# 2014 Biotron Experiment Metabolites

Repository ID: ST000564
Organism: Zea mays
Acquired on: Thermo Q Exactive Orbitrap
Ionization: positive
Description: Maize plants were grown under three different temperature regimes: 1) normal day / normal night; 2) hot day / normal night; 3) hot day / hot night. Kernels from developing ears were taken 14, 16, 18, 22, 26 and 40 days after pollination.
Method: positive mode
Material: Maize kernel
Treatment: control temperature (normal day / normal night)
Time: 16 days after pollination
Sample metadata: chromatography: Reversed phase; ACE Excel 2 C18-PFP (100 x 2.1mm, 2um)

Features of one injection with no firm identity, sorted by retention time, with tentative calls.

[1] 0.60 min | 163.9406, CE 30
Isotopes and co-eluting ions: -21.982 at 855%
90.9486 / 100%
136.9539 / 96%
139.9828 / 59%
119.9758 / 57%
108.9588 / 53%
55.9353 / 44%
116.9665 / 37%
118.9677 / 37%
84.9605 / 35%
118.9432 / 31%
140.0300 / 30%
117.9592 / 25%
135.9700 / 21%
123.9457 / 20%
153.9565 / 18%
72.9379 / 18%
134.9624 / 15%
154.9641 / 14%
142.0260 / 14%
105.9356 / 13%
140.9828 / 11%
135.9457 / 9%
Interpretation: Reads as inorganic or metal-containing ion.

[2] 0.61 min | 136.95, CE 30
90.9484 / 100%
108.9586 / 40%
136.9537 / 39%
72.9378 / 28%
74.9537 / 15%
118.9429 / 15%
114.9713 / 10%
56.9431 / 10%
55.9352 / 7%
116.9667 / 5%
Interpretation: Reads as inorganic or metal-containing ion.

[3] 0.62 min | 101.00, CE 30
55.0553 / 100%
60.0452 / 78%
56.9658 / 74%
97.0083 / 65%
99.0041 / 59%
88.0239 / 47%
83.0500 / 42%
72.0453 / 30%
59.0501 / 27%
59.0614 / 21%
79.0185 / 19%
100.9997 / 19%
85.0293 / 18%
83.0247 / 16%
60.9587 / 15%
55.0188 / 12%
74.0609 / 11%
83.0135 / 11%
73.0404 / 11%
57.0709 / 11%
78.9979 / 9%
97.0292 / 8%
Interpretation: No confident match or formula. The spectrum may be mixed.

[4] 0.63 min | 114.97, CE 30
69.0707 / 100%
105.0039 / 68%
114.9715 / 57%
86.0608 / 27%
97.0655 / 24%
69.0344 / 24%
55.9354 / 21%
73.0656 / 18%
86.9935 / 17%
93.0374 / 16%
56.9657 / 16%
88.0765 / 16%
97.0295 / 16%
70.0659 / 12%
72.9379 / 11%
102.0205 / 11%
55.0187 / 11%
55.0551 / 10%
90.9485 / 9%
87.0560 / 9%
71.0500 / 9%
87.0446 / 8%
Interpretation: No annotation. The spectrum may be mixed.

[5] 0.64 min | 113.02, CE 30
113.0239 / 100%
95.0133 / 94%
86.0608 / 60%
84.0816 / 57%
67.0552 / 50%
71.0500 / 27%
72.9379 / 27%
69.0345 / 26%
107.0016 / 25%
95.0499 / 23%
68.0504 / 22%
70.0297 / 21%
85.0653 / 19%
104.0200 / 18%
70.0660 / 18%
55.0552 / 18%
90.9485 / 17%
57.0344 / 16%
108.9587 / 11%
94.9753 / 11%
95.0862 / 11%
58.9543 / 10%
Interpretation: Fragments with one fitting formula: 57.0344 C3H5O+.

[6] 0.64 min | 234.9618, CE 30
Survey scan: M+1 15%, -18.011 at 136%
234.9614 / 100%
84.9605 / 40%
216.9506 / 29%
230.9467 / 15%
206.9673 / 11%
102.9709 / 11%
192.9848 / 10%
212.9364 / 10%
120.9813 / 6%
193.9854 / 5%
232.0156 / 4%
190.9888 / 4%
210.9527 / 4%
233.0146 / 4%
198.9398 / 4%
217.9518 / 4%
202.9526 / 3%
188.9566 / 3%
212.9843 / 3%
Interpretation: Reads as inorganic or metal-containing ion.

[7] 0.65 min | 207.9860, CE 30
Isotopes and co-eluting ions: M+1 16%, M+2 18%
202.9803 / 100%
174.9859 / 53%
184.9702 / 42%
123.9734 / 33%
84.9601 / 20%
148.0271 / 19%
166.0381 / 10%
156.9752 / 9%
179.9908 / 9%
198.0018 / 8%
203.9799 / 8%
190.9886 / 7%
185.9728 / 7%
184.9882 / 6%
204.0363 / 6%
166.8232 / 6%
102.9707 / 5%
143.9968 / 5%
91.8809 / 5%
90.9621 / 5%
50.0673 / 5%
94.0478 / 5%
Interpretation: Reads as inorganic or metal-containing ion.

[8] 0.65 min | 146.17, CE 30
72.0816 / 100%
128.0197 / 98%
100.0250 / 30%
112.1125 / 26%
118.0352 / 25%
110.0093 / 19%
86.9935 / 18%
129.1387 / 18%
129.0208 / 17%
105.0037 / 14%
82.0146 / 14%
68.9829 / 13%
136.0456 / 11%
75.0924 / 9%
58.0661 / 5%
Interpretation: No confident match or formula.

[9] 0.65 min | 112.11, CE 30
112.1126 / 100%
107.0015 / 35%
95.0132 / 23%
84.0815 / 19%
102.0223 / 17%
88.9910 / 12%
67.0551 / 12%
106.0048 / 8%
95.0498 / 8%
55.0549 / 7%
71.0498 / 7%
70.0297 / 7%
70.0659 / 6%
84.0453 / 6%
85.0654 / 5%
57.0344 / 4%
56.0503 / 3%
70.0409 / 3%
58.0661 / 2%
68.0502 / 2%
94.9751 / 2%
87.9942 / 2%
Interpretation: Unknown. The spectrum may be mixed.

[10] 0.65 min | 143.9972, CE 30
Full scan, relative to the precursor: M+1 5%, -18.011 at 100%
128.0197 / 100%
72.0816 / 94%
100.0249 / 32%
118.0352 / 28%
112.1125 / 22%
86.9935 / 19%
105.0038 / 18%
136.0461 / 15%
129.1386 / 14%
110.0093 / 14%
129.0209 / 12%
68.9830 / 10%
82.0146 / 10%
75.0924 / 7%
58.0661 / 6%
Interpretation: No confident match or formula.

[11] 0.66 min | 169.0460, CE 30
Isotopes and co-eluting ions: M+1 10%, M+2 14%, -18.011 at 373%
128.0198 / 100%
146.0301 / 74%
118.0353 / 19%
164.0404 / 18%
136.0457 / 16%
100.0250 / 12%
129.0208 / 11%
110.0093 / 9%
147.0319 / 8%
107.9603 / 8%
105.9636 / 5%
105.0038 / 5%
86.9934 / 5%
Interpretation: Likely magnesium adduct ion: MgC5H9N2O3+.

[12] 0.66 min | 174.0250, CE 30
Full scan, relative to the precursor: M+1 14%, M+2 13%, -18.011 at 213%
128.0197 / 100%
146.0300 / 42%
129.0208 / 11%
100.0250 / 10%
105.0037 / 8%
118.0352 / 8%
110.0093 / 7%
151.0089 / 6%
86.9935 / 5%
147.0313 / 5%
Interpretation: Likely magnesium adduct ion: MgC4H8NO5+.

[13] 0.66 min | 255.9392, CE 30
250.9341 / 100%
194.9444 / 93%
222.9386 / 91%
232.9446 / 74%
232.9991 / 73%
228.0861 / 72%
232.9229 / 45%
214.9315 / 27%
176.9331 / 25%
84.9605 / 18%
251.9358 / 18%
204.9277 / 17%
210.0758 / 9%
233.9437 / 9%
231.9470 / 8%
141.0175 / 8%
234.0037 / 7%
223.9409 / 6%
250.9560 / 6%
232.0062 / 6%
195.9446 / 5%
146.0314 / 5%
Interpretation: Reads as inorganic or metal-containing ion.

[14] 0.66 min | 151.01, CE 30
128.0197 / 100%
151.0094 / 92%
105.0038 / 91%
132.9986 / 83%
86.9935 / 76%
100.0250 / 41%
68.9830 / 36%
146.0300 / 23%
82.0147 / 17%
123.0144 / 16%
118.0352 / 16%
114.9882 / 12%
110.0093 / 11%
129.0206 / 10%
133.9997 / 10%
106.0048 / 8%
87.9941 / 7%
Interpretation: No confident match or formula. The spectrum may be mixed.

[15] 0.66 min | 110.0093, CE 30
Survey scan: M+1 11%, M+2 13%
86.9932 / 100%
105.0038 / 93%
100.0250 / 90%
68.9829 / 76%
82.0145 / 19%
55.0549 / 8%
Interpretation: Likely magnesium adduct ion: MgC3H4NO2+.
